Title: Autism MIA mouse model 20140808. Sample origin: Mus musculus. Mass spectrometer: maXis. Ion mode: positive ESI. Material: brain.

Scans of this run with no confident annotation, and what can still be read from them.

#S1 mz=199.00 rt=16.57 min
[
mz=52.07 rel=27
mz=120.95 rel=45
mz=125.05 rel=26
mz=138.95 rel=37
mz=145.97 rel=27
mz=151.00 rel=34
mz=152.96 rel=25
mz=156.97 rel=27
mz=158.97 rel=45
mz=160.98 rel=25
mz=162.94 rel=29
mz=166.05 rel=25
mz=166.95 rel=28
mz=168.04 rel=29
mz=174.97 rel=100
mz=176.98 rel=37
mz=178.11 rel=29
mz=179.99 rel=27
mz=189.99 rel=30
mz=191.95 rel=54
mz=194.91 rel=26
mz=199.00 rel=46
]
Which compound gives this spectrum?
Reads as inorganic or metal-containing ion. (p = 0.65)

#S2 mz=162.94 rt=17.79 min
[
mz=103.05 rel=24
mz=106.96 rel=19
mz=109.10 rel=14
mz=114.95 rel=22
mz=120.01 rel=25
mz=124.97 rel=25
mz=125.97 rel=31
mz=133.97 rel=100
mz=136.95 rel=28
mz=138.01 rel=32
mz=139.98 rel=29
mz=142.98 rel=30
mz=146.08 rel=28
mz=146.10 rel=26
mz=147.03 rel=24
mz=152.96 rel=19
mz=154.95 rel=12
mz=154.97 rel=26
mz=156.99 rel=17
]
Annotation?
Reads as inorganic or metal-containing ion. (p = 0.65)

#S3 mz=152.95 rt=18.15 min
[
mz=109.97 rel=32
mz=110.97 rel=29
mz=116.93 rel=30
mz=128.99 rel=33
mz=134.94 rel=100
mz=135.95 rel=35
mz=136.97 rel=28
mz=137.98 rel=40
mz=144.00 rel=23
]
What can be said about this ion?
Reads as inorganic or metal-containing ion. (p = 0.65)

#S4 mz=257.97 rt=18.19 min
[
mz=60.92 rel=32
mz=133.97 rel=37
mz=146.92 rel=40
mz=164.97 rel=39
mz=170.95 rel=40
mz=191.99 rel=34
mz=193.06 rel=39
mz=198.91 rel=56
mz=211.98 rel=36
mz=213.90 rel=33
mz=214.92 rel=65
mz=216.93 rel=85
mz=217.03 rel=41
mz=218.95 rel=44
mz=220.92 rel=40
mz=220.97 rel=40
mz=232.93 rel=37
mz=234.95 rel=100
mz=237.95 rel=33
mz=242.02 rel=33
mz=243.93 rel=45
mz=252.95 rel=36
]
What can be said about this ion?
Reads as inorganic or metal-containing ion. (p = 0.65)

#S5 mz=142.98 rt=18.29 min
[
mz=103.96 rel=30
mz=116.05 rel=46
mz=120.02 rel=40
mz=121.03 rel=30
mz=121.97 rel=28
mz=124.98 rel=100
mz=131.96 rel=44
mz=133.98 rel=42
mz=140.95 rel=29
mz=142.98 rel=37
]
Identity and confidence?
Reads as inorganic or metal-containing ion. (p = 0.65)

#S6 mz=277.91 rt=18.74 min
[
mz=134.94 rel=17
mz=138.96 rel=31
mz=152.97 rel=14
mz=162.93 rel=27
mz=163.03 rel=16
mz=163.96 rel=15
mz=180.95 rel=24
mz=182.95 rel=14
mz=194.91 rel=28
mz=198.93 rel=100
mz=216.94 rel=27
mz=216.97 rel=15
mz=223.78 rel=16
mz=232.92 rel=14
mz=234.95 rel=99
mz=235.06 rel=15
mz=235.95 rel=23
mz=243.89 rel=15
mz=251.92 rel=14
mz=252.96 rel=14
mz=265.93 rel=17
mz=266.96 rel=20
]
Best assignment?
Reads as inorganic or metal-containing ion. (p = 0.65)

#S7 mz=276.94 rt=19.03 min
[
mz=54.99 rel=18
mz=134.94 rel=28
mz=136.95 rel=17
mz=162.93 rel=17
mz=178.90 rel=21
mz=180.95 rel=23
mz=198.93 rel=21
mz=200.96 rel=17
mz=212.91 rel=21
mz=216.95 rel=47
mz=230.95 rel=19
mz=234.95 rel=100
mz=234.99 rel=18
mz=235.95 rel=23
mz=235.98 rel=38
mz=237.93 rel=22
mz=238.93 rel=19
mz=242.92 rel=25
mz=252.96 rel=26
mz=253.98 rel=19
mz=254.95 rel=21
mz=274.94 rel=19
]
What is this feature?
Reads as inorganic or metal-containing ion. (p = 0.65)

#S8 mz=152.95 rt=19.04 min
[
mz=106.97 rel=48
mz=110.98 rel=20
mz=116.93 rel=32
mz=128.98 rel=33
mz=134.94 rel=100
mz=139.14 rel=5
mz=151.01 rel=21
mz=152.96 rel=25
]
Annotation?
Reads as inorganic or metal-containing ion. (p = 0.65)

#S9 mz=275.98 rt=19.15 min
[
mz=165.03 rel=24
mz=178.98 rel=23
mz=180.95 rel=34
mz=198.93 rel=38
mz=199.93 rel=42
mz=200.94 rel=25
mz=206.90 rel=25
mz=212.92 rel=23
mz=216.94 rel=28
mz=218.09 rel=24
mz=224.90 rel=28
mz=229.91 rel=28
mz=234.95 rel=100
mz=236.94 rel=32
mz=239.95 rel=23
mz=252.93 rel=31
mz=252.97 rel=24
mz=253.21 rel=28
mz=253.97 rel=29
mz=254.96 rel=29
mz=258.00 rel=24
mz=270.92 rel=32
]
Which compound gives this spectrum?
Reads as inorganic or metal-containing ion. (p = 0.65)

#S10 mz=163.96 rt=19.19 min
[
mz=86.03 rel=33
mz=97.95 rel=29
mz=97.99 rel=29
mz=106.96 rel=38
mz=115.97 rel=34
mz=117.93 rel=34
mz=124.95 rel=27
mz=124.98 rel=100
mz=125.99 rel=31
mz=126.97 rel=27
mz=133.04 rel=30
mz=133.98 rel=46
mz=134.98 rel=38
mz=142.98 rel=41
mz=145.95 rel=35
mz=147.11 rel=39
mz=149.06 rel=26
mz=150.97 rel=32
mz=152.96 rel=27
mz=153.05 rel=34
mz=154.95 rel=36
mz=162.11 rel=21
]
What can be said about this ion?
Reads as inorganic or metal-containing ion. (p = 0.65)

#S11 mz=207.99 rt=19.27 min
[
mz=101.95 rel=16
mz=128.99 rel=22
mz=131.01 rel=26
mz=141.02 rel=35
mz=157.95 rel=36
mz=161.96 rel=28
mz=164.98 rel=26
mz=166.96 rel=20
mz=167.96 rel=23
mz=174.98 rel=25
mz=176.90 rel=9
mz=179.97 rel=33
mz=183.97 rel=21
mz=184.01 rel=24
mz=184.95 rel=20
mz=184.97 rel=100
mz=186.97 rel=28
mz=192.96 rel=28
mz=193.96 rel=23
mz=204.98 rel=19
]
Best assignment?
Reads as inorganic or metal-containing ion. (p = 0.65)

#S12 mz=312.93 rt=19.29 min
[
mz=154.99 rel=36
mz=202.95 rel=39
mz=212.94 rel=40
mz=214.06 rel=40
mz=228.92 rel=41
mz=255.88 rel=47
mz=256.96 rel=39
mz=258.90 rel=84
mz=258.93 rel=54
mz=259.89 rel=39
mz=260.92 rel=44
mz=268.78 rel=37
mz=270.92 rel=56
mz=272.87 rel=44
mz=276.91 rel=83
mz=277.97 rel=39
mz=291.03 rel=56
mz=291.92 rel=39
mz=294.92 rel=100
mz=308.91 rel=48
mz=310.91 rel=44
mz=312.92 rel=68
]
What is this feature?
Reads as inorganic or metal-containing ion. (p = 0.65)

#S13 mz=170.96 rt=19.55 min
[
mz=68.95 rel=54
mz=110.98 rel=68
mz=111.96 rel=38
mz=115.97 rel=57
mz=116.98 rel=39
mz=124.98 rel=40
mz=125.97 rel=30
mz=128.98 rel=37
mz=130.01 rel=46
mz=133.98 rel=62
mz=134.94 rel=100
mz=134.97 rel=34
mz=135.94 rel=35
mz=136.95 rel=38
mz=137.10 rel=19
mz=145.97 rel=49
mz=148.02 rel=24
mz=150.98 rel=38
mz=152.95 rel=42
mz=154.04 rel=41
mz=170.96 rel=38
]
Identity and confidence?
Reads as inorganic or metal-containing ion. (p = 0.65)

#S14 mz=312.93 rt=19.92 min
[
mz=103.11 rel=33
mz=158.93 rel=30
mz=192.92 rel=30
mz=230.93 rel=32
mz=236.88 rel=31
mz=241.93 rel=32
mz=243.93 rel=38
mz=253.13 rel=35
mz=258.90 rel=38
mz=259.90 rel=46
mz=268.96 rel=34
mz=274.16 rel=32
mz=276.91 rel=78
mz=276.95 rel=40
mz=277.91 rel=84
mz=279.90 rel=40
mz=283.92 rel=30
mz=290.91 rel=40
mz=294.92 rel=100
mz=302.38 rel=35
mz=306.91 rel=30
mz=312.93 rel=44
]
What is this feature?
Reads as inorganic or metal-containing ion. (p = 0.65)

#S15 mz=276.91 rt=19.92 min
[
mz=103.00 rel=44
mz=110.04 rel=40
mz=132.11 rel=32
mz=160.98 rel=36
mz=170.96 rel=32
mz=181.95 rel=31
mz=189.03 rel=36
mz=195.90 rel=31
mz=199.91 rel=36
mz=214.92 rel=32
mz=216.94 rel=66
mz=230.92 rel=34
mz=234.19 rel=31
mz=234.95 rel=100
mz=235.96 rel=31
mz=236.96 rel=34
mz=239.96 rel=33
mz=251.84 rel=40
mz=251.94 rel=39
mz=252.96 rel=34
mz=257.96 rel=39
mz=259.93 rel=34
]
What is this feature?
Reads as inorganic or metal-containing ion. (p = 0.65)

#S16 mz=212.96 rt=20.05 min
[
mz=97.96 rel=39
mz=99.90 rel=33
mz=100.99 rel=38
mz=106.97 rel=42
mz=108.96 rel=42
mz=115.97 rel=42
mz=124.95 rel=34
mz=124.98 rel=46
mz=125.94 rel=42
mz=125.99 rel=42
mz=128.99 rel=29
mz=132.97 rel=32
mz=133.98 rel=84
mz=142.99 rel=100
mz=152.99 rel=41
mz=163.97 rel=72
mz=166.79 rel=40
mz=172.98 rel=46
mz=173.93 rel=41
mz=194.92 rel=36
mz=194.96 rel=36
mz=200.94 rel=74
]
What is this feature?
Reads as inorganic or metal-containing ion. (p = 0.65)

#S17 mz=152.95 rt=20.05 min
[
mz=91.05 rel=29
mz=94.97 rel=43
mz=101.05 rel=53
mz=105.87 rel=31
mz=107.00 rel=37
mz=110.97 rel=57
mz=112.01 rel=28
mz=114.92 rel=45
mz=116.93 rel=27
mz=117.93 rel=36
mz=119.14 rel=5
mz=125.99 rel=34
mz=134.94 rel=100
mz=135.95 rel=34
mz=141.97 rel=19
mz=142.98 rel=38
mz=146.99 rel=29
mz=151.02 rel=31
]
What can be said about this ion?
Reads as inorganic or metal-containing ion. (p = 0.65)

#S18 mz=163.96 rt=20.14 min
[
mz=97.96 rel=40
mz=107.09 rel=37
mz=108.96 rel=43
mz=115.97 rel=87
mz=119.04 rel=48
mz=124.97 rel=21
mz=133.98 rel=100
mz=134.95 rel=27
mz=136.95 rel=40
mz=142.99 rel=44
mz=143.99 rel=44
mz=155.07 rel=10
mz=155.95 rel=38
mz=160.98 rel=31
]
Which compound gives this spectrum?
Reads as inorganic or metal-containing ion. (p = 0.65)

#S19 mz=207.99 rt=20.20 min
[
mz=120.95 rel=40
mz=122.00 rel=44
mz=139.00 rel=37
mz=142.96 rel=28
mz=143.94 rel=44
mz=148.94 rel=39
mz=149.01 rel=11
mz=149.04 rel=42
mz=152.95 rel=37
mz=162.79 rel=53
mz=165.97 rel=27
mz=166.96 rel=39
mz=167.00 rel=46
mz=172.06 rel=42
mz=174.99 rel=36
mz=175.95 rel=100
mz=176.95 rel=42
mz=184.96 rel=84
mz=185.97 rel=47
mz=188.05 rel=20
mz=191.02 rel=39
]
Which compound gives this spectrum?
Reads as inorganic or metal-containing ion. (p = 0.65)

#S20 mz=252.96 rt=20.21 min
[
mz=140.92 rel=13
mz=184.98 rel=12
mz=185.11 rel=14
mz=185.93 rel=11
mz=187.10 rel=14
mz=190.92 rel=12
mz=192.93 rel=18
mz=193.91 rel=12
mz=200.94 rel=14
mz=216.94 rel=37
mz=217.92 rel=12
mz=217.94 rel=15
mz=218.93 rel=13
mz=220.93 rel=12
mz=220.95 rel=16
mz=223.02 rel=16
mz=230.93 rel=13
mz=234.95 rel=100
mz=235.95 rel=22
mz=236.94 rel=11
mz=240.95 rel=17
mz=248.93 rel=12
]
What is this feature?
Reads as inorganic or metal-containing ion. (p = 0.65)

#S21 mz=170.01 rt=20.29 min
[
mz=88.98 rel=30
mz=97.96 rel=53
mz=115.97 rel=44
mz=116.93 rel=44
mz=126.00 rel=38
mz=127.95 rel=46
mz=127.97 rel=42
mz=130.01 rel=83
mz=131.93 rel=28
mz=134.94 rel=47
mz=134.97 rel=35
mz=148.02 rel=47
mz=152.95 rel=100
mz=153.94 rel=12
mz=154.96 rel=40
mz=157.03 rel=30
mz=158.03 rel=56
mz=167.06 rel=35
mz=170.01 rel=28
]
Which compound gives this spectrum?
Reads as inorganic or metal-containing ion. (p = 0.65)

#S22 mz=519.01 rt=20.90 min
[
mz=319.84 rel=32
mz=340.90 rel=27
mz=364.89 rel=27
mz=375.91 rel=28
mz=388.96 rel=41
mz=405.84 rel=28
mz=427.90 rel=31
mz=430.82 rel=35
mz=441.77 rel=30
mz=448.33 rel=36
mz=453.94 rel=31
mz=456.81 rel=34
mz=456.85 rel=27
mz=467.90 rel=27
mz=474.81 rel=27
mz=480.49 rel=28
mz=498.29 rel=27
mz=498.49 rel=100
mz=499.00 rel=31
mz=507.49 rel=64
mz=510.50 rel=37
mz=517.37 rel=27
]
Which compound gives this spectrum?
Reads as inorganic or metal-containing ion. (p = 0.65)
